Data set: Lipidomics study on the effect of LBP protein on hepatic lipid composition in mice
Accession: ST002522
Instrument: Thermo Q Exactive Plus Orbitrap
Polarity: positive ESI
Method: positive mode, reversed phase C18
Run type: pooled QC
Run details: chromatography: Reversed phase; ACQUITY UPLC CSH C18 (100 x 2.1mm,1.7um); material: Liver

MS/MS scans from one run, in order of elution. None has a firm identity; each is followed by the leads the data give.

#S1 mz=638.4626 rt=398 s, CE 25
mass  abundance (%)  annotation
81.070  35  C6H9+
88.112  43
95.086  50  C7H11+
109.102  34  C8H13+
123.117  100  C9H15+
337.271  44
339.289  63  C21H39O3+
341.304  49
582.246  41
603.536  92
Interpretation: Tentative composition C36H64NO8+. This scan alone may not settle the call.

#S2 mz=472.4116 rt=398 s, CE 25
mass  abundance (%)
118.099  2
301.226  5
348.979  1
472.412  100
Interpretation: Composition C29H55NNaO2+; not identified further. Another ion of the same compound would help confirm this.

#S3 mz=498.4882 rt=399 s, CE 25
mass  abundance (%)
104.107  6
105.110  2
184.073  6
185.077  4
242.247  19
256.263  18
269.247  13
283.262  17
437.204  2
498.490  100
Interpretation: Low-mass fragments fit 104.107 C5H14NO+.

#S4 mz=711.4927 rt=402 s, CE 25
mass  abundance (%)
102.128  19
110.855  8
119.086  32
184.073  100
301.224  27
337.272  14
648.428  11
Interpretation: Low-mass fragments fit 119.086 C9H11+, 102.128 C6H16N+. Ranked ion formulas (unconfirmed): C42H67N2O7+, score 0.22.

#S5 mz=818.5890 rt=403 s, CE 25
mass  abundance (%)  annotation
86.097  5  C5H12N+
125.000  2
184.073  100  C5H15NO4P+
635.464  3
730.501  2
759.456  2
784.584  3
818.578  1
Interpretation: Probably PC 36:2;O2, C44H84NO10P, as [M+H]+.

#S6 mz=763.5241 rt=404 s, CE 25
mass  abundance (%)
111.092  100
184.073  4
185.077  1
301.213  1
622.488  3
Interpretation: Tentative composition C42H77NaO8P+. Another ion of the same compound would help confirm this. Some main peaks are unassigned, so the spectrum may be mixed.

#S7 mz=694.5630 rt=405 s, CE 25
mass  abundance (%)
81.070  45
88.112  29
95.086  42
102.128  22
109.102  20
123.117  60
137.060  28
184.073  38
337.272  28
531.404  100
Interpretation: Low-mass fragments fit 123.117 C9H15+, 109.102 C8H13+, 102.128 C6H16N+, 95.086 C7H11+, 88.112 C5H14N+, 81.070 C6H9+.

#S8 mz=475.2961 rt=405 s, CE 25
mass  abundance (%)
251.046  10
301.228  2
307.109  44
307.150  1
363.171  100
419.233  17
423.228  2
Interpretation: Tentative composition C28H44O4P+. The call may need more than this one scan.
